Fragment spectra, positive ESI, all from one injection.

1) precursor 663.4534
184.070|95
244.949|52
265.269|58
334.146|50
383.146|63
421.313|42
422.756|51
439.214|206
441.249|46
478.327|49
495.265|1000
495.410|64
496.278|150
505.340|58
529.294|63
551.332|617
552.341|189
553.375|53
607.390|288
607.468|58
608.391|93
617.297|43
Likely formula C42H63O4P ([M+H]+, ion C42H64O4P+). This scan alone may not settle the call. It comes off at 486 s.
Chance of each structure for C42H63O4P [M+H]+: 0.13 Tris(2,4-di-tert-butylphenyl)phosphate, CC(C)(C)c1ccc(OP(=O)(Oc2ccc(C(C)(C)C)cc2C(C)(C)C)Oc2ccc(C(C)(C)C)cc2C(C)(C)C)c(C(C)(C)C)c1; 0.04 tris(2,6-ditert-butylphenyl) phosphate, CC(C)(C)c1cccc(C(C)(C)C)c1OP(=O)(Oc1c(C(C)(C)C)cccc1C(C)(C)C)Oc1c(C(C)(C)C)cccc1C(C)(C)C; 0.83 something else

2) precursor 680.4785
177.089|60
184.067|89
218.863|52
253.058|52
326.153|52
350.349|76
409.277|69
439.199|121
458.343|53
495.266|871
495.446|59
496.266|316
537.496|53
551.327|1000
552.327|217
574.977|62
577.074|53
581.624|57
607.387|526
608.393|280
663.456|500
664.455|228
[M+NH4]+ of C42H63O4P; probably Tris(2,4-di-tert-butylphenyl)phosphate, CC(C)(C)c1ccc(OP(=O)(Oc2ccc(C(C)(C)C)cc2C(C)(C)C)Oc2ccc(C(C)(C)C)cc2C(C)(C)C)c(C(C)(C)C)c1 or a near isomer. It comes off at 489 s.
Chance of each structure for C42H63O4P [M+NH4]+: 0.38 Tris(2,4-di-tert-butylphenyl)phosphate, CC(C)(C)c1ccc(OP(=O)(Oc2ccc(C(C)(C)C)cc2C(C)(C)C)Oc2ccc(C(C)(C)C)cc2C(C)(C)C)c(C(C)(C)C)c1; 0.62 something else

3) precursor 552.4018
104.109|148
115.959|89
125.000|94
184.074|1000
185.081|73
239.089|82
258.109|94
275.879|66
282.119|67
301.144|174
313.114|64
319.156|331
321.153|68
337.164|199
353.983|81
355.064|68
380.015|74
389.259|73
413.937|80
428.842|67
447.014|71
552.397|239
Tentatively the lipid LPC 20:0 (C28H58NO7P, [M+H]+). It comes off at 490 s.

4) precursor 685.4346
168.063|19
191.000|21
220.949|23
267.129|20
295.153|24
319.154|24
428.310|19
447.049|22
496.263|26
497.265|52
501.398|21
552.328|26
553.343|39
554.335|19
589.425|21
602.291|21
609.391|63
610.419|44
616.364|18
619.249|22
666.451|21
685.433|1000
Tentative composition C42H63NaO4P+. Another ion of the same compound would help confirm this. It comes off at 492 s.

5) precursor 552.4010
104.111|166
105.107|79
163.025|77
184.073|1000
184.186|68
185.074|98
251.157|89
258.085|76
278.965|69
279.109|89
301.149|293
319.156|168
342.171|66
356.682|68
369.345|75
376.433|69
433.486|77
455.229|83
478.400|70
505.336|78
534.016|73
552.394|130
Peaks explained: 478.400 C26H57NO4P+, 184.073 C5H15NO4P+. Tentatively the lipid LPC 20:0 or its isomer PC O-20:0 (C28H58NO7P, [M+H]+). It comes off at 492 s.

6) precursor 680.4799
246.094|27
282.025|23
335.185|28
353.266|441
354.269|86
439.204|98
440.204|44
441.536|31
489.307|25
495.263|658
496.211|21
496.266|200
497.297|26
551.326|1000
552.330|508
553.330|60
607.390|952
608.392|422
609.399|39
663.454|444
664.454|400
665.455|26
[M+NH4]+ of C42H63O4P; probably Tris(2,4-di-tert-butylphenyl)phosphate, CC(C)(C)c1ccc(OP(=O)(Oc2ccc(C(C)(C)C)cc2C(C)(C)C)Oc2ccc(C(C)(C)C)cc2C(C)(C)C)c(C(C)(C)C)c1 or a near isomer. It comes off at 502 s.
Chance of each structure for C42H63O4P [M+NH4]+: 0.39 Tris(2,4-di-tert-butylphenyl)phosphate, CC(C)(C)c1ccc(OP(=O)(Oc2ccc(C(C)(C)C)cc2C(C)(C)C)Oc2ccc(C(C)(C)C)cc2C(C)(C)C)c(C(C)(C)C)c1; 0.61 something else

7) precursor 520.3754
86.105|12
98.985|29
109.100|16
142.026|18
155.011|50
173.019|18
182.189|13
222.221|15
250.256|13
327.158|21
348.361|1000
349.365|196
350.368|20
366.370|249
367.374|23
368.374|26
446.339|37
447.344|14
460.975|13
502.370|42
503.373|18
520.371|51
Fragments: 348.361 C24H46N+, 155.011 C3H8O5P+. Likely the lipid LPE O-22:2 (C27H54NO6P, [M+H]+). It comes off at 503 s.

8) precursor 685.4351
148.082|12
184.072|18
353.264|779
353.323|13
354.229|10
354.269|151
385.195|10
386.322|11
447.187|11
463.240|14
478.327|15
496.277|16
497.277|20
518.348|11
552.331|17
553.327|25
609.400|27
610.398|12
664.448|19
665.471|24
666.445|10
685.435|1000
Tentative composition C42H63NaO4P+. Another ion of the same compound would help confirm this. It comes off at 504 s.

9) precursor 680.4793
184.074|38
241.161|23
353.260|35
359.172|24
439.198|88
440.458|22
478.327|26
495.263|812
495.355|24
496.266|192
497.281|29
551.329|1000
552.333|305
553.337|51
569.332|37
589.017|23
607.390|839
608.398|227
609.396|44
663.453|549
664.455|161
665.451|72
[M+NH4]+ of C42H63O4P; probably Tris(2,4-di-tert-butylphenyl)phosphate, CC(C)(C)c1ccc(OP(=O)(Oc2ccc(C(C)(C)C)cc2C(C)(C)C)Oc2ccc(C(C)(C)C)cc2C(C)(C)C)c(C(C)(C)C)c1 or a near isomer. It comes off at 507 s.
Chance of each structure for C42H63O4P [M+NH4]+: 0.37 Tris(2,4-di-tert-butylphenyl)phosphate, CC(C)(C)c1ccc(OP(=O)(Oc2ccc(C(C)(C)C)cc2C(C)(C)C)Oc2ccc(C(C)(C)C)cc2C(C)(C)C)c(C(C)(C)C)c1; 0.63 something else

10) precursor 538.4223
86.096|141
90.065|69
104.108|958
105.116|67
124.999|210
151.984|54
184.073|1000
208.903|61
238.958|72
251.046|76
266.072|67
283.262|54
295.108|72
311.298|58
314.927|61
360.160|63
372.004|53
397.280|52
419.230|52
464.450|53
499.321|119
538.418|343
Fragment formulas: 184.073 C5H15NO4P+, 124.999 C2H6O4P+, 104.108 C5H14NO+. Likely formula C28H60NO6P ([M+H]+, ion C28H61NO6P+). It comes off at 507 s.

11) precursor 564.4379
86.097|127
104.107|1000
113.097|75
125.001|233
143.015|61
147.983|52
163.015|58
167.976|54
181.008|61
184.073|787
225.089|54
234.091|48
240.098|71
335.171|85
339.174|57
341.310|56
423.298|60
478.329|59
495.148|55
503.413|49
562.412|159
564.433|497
Likely the lipid LPC O-22:1 (C30H62NO6P, [M+H]+). It comes off at 509 s.

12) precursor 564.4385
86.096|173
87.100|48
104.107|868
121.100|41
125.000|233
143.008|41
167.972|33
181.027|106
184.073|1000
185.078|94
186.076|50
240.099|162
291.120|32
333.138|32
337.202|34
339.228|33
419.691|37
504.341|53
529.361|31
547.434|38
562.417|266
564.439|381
Tentatively the lipid LPC O-22:1 (C30H62NO6P, [M+H]+). It comes off at 510 s.

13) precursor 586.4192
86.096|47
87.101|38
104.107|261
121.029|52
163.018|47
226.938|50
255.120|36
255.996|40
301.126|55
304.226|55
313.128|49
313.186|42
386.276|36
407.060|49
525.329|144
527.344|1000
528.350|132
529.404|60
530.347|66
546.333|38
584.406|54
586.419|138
Likely the lipid LPC O-22:1 (C30H62NO6P, [M+Na]+). It comes off at 514 s.

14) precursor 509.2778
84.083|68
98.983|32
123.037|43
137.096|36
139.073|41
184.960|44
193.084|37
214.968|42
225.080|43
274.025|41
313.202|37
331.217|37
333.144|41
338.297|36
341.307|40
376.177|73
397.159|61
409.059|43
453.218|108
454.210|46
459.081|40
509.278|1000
Tentative composition C29H43NaO4P+. Another ion of the same compound would help confirm this. It comes off at 515 s.

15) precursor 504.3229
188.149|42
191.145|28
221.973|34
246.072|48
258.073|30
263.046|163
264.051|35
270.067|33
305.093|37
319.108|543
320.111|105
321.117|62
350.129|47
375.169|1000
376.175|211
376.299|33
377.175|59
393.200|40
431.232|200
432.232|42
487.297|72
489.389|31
Tentative composition C29H47NO4P+. Another ion of the same compound would help confirm this. It comes off at 515 s.

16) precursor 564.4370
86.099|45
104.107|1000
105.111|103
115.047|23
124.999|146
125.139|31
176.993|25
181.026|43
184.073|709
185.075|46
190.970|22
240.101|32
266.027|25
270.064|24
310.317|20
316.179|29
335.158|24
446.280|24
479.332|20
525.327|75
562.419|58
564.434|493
Tentatively the lipid LPC O-22:1 (C30H62NO6P, [M+H]+). It comes off at 516 s.

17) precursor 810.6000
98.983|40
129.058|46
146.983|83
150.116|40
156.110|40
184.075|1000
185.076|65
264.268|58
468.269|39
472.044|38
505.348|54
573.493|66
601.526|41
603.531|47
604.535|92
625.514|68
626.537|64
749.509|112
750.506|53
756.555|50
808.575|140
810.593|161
Likely the lipid PC 38:4 (C46H84NO8P, [M+H]+). It comes off at 522 s.

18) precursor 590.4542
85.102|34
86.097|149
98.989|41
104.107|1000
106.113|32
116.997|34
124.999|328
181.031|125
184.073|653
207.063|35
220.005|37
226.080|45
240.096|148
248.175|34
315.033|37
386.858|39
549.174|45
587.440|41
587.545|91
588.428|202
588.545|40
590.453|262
Likely formula C32H64NO6P ([M+H]+, ion C32H65NO6P+). This scan alone may not settle the call. It comes off at 523 s.

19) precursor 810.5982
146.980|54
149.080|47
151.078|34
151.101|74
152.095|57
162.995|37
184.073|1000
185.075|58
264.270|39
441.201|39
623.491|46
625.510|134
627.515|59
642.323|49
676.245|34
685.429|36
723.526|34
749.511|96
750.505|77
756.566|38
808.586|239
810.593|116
Likely the lipid PC 38:4 (C46H84NO8P, [M+H]+). This scan alone may not settle the call. It comes off at 523 s.

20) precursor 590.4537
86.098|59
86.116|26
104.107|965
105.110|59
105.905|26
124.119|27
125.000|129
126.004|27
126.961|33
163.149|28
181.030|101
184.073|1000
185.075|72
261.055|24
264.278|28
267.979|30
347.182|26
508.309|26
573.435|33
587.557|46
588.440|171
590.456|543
Tentatively the lipid LPC O-24:2 (C32H64NO6P, [M+H]+). This scan alone may not settle the call. It comes off at 524 s.

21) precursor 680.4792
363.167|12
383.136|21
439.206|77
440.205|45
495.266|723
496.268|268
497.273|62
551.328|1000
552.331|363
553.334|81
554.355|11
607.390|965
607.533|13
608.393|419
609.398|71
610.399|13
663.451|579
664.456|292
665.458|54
Peaks explained: 663.451 C42H64O4P+, 607.390 C38H56O4P+, 551.328 C34H48O4P+, 495.266 C30H40O4P+. [M+NH4]+ of C42H63O4P; probably Tris(2,4-di-tert-butylphenyl)phosphate, CC(C)(C)c1ccc(OP(=O)(Oc2ccc(C(C)(C)C)cc2C(C)(C)C)Oc2ccc(C(C)(C)C)cc2C(C)(C)C)c(C(C)(C)C)c1 or a near isomer. It comes off at 536 s.
Chance of each structure for C42H63O4P [M+NH4]+: 0.40 Tris(2,4-di-tert-butylphenyl)phosphate, CC(C)(C)c1ccc(OP(=O)(Oc2ccc(C(C)(C)C)cc2C(C)(C)C)Oc2ccc(C(C)(C)C)cc2C(C)(C)C)c(C(C)(C)C)c1; 0.60 something else

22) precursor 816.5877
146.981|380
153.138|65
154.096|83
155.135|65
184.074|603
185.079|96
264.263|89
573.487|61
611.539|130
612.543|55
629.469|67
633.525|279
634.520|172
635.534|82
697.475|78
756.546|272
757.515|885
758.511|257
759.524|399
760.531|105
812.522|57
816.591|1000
Tentatively the lipid PC O-38:5 (C46H84NO7P, [M+Na]+). This scan alone may not settle the call. It comes off at 536 s.

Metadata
Species: Homo sapiens
Instrument: maXis
Preparation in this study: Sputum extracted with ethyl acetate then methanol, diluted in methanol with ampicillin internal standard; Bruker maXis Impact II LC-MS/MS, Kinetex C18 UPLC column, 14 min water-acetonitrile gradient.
Extract: ethyl acetate and methanol
Method: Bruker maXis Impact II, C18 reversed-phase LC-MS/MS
Clinical group: cystic fibrosis
Material: sputum
Study: Longitudinal CF Sputum Samples
